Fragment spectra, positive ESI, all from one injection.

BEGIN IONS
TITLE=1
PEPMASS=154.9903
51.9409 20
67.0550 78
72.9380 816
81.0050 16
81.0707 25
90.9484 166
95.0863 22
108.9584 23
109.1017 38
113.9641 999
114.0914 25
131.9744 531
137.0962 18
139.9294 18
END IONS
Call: Reads as inorganic or metal-containing ion. Observed at 4.9 min.

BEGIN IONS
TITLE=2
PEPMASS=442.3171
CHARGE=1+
51.0751 16
55.0187 19
69.0709 18
77.9767 19
81.0707 69 C6H9+
82.1016 18
95.0862 36
107.0861 30
110.8519 16
111.0445 110 C6H7O2+
133.1019 22
135.1172 26
137.0599 680 C8H9O2+
147.1168 29
149.0967 28
161.0961 26
161.1323 26
165.0921 20
175.1117 30
203.1804 43 C15H23+
210.1977 19
231.1753 119 C16H23O+
249.1850 101 C16H25O2+ (C8H19NO4 lost)
277.1800 999
295.1908 250 C17H27O4+ (C7H17NO2 lost)
340.2481 31
413.3006 18
442.3150 168 C24H44NO6+ (precursor)
END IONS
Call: Likely formula C24H40O6 ([M+NH4]+, ion C24H44NO6+). This scan alone may not settle the call. Observed at 4.9 min.

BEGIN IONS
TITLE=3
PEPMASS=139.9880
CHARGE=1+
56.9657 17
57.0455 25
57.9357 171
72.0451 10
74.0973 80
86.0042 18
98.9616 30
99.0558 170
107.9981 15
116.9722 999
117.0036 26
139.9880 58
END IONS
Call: Reads as inorganic or metal-containing ion. This scan alone may not settle the call. Observed at 4.9 min.

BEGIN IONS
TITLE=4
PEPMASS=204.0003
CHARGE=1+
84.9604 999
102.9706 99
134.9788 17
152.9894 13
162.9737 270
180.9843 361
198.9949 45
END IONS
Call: Reads as inorganic or metal-containing ion. Observed at 4.8 min.

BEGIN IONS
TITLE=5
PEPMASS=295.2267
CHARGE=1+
55.0552 167 C4H7+
67.0551 342 C5H7+
69.0707 190 C5H9+
71.0864 707 C5H11+
79.0549 366 C6H7+
81.0706 469 C6H9+
83.0863 244 C6H11+
91.0551 272 C7H7+
93.0705 576 C7H9+
95.0862 388 C7H11+
97.0654 132 C6H9O+ (C12H22O2 lost)
99.0810 547 C6H11O+ (C12H20O2 lost)
105.0703 258 C8H9+ (C10H22O3 lost)
107.0859 317 C8H11+ (C10H20O3 lost)
109.1016 193 C8H13+ (C10H18O3 lost)
119.0858 173 C9H11+ (C9H20O3 lost)
121.1016 172
133.1014 160
135.1170 309 C10H15+ (C8H16O3 lost)
147.1166 178 C11H15+ (C7H16O3 lost)
149.1326 162 C11H17+ (C7H14O3 lost)
151.1117 323 C10H15O+ (C8H16O2 lost)
161.1326 293 C12H17+ (C6H14O3 lost)
163.1122 191 C11H15O+ (C7H16O2 lost)
179.1431 307 C12H19O+ (C6H12O2 lost)
241.1956 150 C18H25+ (3 H2O lost)
277.2159 999 C18H29O2+ (H2O lost)
295.2270 152 C18H31O3+ (precursor)
END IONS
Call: Tentatively the lipid FA 18:3;O (C18H30O3, [M+H]+). Observed at 4.8 min.

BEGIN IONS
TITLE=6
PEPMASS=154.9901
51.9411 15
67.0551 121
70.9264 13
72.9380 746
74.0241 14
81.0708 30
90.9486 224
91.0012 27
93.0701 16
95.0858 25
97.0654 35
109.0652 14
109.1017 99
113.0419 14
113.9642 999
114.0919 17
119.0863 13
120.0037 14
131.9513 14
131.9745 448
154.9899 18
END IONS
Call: Reads as inorganic or metal-containing ion. Observed at 4.8 min.

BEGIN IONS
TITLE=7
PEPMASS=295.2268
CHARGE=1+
55.0552 142 C4H7+
67.0552 445 C5H7+
69.0708 219 C5H9+
71.0864 157 C5H11+
79.0551 350 C6H7+
81.0343 222 C5H5O+
81.0707 519 C6H9+
83.0499 116 C5H7O+
83.0864 153 C6H11+
91.0548 160 C7H7+
93.0706 357 C7H9+
95.0499 201 C6H7O+
95.0861 295 C7H11+
97.1018 134 C7H13+ (C11H18O3 lost)
99.0812 118 C6H11O+ (C12H20O2 lost)
105.0704 170 C8H9+ (C10H22O3 lost)
107.0861 282 C8H11+ (C10H20O3 lost)
109.1017 223 C8H13+ (C10H18O3 lost)
119.0860 144 C9H11+ (C9H20O3 lost)
121.1018 157
125.0965 128 C8H13O+ (C10H18O2 lost)
133.1016 132
135.1171 147 C10H15+ (C8H16O3 lost)
137.0598 110 C8H9O2+ (C10H22O lost)
147.1171 126 C11H15+ (C7H16O3 lost)
151.1120 293 C10H15O+ (C8H16O2 lost)
179.1432 122 C12H19O+ (C6H12O2 lost)
277.2163 999 C18H29O2+ (H2O lost)
END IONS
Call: Tentatively the lipid FA 18:3;O (C18H30O3, [M+H]+). Observed at 4.9 min.

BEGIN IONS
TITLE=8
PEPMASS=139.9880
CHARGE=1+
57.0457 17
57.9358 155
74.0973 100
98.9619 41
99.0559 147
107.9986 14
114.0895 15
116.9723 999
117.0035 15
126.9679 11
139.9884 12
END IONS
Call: Reads as inorganic or metal-containing ion. This scan alone may not settle the call. Observed at 4.9 min.

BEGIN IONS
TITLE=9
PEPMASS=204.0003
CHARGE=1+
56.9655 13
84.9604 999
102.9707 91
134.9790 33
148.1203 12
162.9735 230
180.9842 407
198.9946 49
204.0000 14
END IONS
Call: Reads as inorganic or metal-containing ion. Observed at 4.9 min.

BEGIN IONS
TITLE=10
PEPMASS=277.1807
55.0552 173 C4H7+
57.0708 101 C4H9+
67.0551 309 C5H7+
69.0707 250 C5H9+
71.0864 109 C5H11+
79.0550 600 C6H7+ (C11H18O3 lost)
81.0706 506 C6H9+ (C11H16O3 lost)
83.0863 164 C6H11+ (C11H14O3 lost)
91.0549 193 C7H7+ (C10H18O3 lost)
93.0705 999 C7H9+ (C10H16O3 lost)
95.0861 325 C7H11+ (C10H14O3 lost)
97.0652 84 C6H9O+ (C11H16O2 lost)
105.0704 192 C8H9+ (C9H16O3 lost)
107.0860 567 C8H11+ (C9H14O3 lost)
109.1017 164 C8H13+ (C9H12O3 lost)
119.0856 173 C9H11+ (C8H14O3 lost)
121.1014 551
133.1011 177
135.1169 542 C10H15+ (C7H10O3 lost)
145.1012 90 C11H13+ (C6H12O3 lost)
147.1170 200 C11H15+ (C6H10O3 lost)
149.1324 244 C11H17+ (C6H8O3 lost)
161.1323 147 C12H17+ (C5H8O3 lost)
163.1480 115 C12H19+ (C5H6O3 lost)
179.1425 90
235.1691 251 C15H23O2+ (C2H2O lost)
259.2057 99
277.1806 195 C17H25O3+ (precursor)
END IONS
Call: Ion formula probably C17H25O3+. Observed at 4.8 min.

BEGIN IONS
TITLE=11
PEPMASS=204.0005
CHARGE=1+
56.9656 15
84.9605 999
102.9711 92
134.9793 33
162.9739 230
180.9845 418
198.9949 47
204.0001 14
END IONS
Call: Reads as inorganic or metal-containing ion. Observed at 4.9 min.

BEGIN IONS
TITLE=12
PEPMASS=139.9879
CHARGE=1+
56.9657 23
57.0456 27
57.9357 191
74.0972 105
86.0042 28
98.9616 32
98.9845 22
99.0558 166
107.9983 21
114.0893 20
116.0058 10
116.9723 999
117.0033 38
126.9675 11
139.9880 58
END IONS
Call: Reads as inorganic or metal-containing ion. This scan alone may not settle the call. Observed at 4.8 min.

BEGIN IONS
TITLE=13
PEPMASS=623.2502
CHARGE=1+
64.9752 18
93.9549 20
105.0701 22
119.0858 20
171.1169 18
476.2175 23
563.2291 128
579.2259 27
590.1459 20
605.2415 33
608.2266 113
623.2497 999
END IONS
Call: Losses from the precursor: H2O to 605.2415, C2H4O2 to 563.2291. Formula candidates: C32H41ClN2NaO7+ 0.61; C35H35N4O7+ 0.22. Top candidate: [M+Na]+ of C32H41ClN2O7. If C32H41ClN2NaO7+: peaks explained: 605.2415 C32H39ClN2NaO6+, 563.2291 C30H37ClN2NaO5+, 476.2175 C24H36ClNNaO5+, 171.1169 C13H15+, 119.0858 C9H11+, 105.0701 C8H9+. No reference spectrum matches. Observed at 4.8 min.

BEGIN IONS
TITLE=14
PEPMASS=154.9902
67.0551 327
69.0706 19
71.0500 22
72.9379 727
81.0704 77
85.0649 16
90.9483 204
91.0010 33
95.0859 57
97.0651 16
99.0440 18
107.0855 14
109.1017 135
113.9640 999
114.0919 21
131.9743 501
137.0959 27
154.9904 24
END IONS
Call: Reads as inorganic or metal-containing ion. Observed at 4.8 min.

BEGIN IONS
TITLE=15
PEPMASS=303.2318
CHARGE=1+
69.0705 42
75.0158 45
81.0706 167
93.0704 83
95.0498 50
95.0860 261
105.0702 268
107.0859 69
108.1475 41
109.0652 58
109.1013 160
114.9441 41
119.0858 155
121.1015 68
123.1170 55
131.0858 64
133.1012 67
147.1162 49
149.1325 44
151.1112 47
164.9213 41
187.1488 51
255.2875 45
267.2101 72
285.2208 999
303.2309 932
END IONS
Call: Fragments with one fitting formula: 131.0858 C10H11+, 123.1170 C9H15+, 119.0858 C9H11+, 109.1013 C8H13+, 107.0859 C8H11+, 105.0702 C8H9+, 95.0860 C7H11+, 93.0704 C7H9+, 81.0706 C6H9+. No formula scored well. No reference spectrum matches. Observed at 4.9 min.

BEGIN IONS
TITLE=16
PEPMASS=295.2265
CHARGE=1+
55.0553 130 C4H7+
67.0552 394 C5H7+
69.0709 317 C5H9+
79.0551 265 C6H7+
81.0344 455 C5H5O+
81.0707 404 C6H9+
83.0500 143 C5H7O+
83.0864 96 C6H11+
91.0550 133 C7H7+
93.0706 340 C7H9+
95.0498 347 C6H7O+
95.0863 171 C7H11+
97.1020 104 C7H13+ (C11H18O3 lost)
105.0704 167 C8H9+ (C10H22O3 lost)
107.0861 232 C8H11+ (C10H20O3 lost)
109.0653 85 C7H9O+ (C11H22O2 lost)
109.1015 175 C8H13+ (C10H18O3 lost)
119.0859 110 C9H11+ (C9H20O3 lost)
121.1014 96
125.0964 97 C8H13O+ (C10H18O2 lost)
133.1014 162
135.1172 87 C10H15+ (C8H16O3 lost)
147.1169 116 C11H15+ (C7H16O3 lost)
151.1120 445 C10H15O+ (C8H16O2 lost)
161.1329 89 C12H17+ (C6H14O3 lost)
165.1275 116 C11H17O+ (C7H14O2 lost)
231.2118 70 C17H27+ (CH2O2 + H2O lost)
277.2166 999 C18H29O2+ (H2O lost)
END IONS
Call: Tentatively the lipid FA 18:3;O (C18H30O3, [M+H]+). Observed at 4.8 min.

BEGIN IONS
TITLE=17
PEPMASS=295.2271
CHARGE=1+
55.0552 116 C4H7+
67.0552 296 C5H7+
69.0708 375 C5H9+
79.0550 260 C6H7+
81.0343 377 C5H5O+
81.0707 354 C6H9+
83.0500 129 C5H7O+
83.0864 95 C6H11+
91.0549 125 C7H7+
93.0706 342 C7H9+
95.0498 309 C6H7O+
95.0862 178 C7H11+
105.0704 177 C8H9+ (C10H22O3 lost)
107.0860 292 C8H11+ (C10H20O3 lost)
109.1017 118 C8H13+ (C10H18O3 lost)
119.0859 94 C9H11+ (C9H20O3 lost)
121.1017 113
125.0964 112 C8H13O+ (C10H18O2 lost)
133.1017 138
135.1170 106 C10H15+ (C8H16O3 lost)
137.0602 125 C8H9O2+ (C10H22O lost)
147.1171 134 C11H15+ (C7H16O3 lost)
149.1324 88 C11H17+ (C7H14O3 lost)
151.1119 378 C10H15O+ (C8H16O2 lost)
161.1326 185 C12H17+ (C6H14O3 lost)
241.1953 103 C18H25+ (3 H2O lost)
259.2054 94 C18H27O+ (2 H2O lost)
277.2164 999 C18H29O2+ (H2O lost)
END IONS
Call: Tentatively the lipid FA 18:3;O (C18H30O3, [M+H]+). Observed at 4.9 min.

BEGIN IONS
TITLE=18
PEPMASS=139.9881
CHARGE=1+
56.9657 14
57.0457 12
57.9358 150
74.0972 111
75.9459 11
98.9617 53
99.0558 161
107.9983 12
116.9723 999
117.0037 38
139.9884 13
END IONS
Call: Reads as inorganic or metal-containing ion. This scan alone may not settle the call. Observed at 4.8 min.

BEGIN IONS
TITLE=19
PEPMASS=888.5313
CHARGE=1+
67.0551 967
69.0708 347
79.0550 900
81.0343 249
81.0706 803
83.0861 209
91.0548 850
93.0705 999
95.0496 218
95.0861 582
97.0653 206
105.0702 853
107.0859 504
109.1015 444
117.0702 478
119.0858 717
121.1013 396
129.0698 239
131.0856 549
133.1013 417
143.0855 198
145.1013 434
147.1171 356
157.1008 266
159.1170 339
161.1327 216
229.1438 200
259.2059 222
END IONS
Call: Fragments with one fitting formula: 161.1327 C12H17+, 159.1170 C12H15+, 147.1171 C11H15+, 145.1013 C11H13+, 143.0855 C11H11+, 131.0856 C10H11+, 129.0698 C10H9+, 119.0858 C9H11+, 117.0702 C9H9+, 109.1015 C8H13+, 107.0859 C8H11+, 105.0702 C8H9+, 97.0653 C6H9O+, 95.0861 C7H11+, 95.0496 C6H7O+, 93.0705 C7H9+, 91.0548 C7H7+, 83.0861 C6H11+, 81.0706 C6H9+, 81.0343 C5H5O+, 79.0550 C6H7+, 69.0708 C5H9+, 67.0551 C5H7+. No formula scored well. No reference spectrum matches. Observed at 4.9 min.

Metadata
Organism: Jatropha mahafalensis
MS platform: Q Exactive
Preparation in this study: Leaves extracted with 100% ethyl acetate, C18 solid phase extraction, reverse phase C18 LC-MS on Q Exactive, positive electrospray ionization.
Run details: method: Q Exactive, reverse phase C18, ESI positive; extract: ethyl acetate (100%); material: leaves
Data set: sdiv ecometabolomics toydataset
Accession: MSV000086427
